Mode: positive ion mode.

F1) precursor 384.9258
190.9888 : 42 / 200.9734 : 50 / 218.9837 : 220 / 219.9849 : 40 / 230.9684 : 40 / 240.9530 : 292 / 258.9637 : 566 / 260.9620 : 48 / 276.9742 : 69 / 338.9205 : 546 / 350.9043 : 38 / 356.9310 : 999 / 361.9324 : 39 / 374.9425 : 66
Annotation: Reads as inorganic or metal-containing ion. (p = 0.65). Elutes at 0.6 min.

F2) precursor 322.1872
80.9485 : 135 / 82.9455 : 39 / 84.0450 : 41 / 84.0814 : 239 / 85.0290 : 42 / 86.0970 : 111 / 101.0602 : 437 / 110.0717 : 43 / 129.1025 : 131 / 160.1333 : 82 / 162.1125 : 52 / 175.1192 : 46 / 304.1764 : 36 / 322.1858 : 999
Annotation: Tentative composition C14H28NO7+. (p = 0.63). Elutes at 0.7 min.
Peaks:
322.1858: precursor
304.1764: C14H26NO6+ (H2O lost)
162.1125: C7H16NO3+
160.1333: C8H18NO2+
101.0602: C5H9O2+
86.0970: C5H12N+
85.0290: C4H5O2+
84.0814: C5H10N+
84.0450: C4H6NO+

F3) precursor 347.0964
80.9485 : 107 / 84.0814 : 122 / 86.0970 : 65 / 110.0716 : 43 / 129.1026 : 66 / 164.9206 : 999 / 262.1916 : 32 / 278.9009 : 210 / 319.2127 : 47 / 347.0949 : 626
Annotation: Small ions: 86.0970 C5H12N+, 84.0814 C5H10N+. Elutes at 0.7 min.

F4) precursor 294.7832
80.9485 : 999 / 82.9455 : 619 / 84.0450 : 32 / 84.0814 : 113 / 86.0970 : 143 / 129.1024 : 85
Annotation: Reads as inorganic or metal-containing ion. (p = 0.80). Elutes at 0.7 min.

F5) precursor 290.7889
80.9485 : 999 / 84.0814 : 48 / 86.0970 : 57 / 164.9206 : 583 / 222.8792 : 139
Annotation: Reads as inorganic or metal-containing ion. (p = 0.80). Elutes at 0.7 min.

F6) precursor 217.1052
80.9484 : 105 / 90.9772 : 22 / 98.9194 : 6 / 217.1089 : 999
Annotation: Reads as inorganic or metal-containing ion. A better scan would help confirm this. (p = 0.67). Elutes at 0.7 min.

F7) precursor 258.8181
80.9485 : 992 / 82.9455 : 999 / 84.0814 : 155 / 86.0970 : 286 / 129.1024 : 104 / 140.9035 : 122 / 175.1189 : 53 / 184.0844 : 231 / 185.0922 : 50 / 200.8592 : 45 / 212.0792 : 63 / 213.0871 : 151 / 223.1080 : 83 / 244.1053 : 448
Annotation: No confident match or formula. Elutes at 0.9 min.

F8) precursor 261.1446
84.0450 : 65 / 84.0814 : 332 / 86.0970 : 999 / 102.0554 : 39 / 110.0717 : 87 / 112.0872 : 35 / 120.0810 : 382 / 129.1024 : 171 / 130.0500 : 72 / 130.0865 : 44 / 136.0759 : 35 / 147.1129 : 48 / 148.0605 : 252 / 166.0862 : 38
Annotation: [M+H]+ of C11H20N2O5; probably Leu-Glu, CC(C)CC(N)C(=O)NC(CCC(=O)O)C(=O)O or a near isomer. (p = 0.70). Elutes at 1.0 min.
Peaks:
148.0605: C5H10NO4+
147.1129: C6H15N2O2+
130.0865: C6H12NO2+
130.0500: C5H8NO3+
86.0970: C5H12N+
84.0814: C5H10N+
84.0450: C4H6NO+
Candidates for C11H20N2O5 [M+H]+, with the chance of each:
Isoleucylglutamate, CCC(C)C(N)C(=O)NC(CCC(=O)O)C(=O)O: 0.16
Leu-Glu, CC(C)CC(N)C(=O)NC(CCC(=O)O)C(=O)O: 0.08
something else: 0.76

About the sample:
Study organism: Lingulodinium
Acquired on: Q Exactive
Preparation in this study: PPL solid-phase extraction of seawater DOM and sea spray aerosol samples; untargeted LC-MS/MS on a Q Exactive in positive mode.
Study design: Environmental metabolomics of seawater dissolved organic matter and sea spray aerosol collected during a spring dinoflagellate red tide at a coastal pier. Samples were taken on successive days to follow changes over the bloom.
Setting: coastal pier, red tide bloom
Material: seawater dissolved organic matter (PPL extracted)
Method: positive mode
Dataset: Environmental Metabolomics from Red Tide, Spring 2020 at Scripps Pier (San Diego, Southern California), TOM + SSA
